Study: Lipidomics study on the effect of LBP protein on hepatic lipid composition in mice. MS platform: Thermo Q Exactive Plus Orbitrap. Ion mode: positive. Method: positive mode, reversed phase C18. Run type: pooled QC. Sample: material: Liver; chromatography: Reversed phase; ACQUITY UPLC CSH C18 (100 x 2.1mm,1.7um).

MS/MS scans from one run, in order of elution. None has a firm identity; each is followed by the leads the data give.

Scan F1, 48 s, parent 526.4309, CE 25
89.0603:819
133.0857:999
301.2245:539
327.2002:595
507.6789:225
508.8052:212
Likely formula C27H56O8 ([M+NH4]+, ion C27H60NO8+). This scan alone may not settle the call.
Ranked candidates for C27H56O8 [M+NH4]+: CCCCCCCCCCCCCOCCOCCOCCOCCOCCOCCOCCO 17%; CCCCCCCCCCCC(C)OCCOCCOCCOCCOCCOCCOCCO (in silico) 9%; something else 74%

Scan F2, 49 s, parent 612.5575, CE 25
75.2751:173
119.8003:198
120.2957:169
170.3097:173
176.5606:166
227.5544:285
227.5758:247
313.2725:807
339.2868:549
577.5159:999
Ion formula C37H74NO5+; adduct and structure open. This scan alone may not settle the call.

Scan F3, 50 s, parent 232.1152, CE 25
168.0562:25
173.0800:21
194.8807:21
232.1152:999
Ion formula probably C8H19NNaO5+. This ion alone may not settle the call.

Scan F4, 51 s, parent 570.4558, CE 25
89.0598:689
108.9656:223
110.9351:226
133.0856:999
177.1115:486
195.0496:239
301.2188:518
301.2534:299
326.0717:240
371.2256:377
Ion formula C29H64NO9+; adduct and structure open. This scan alone may not settle the call.

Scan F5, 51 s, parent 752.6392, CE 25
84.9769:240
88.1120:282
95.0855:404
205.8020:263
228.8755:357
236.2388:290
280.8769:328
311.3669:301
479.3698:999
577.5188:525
Ion formula probably C45H86NO7+.

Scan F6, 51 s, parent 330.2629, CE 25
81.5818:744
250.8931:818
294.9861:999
Ion formula probably C18H36NO4+. This scan alone may not settle the call.

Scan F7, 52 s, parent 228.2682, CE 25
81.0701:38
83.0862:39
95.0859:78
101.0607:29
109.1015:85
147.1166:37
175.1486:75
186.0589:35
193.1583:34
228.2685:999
Ion formula probably C15H34N+. The spectrum may be mixed.

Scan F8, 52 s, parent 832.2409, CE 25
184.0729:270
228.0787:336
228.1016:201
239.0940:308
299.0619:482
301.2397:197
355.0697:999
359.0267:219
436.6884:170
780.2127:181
Reads as siloxane background ion. This scan alone may not settle the call.
